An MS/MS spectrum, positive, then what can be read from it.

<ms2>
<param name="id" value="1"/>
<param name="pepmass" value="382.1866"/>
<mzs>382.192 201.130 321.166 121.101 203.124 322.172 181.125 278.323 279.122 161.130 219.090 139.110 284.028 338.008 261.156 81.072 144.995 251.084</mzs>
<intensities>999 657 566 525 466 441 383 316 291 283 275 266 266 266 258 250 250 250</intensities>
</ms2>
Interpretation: Low-mass fragments fit 121.101 C9H13+. Eluted at 4.6 min.

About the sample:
Sample origin: Homo sapiens
Instrument: maXis
Study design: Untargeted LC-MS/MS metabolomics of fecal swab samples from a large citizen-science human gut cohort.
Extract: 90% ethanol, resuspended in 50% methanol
Clinical group: unhealthy (not otherwise specified)
Material: feces
Data set: AmericanGut3K dataset
Tags: Fecal
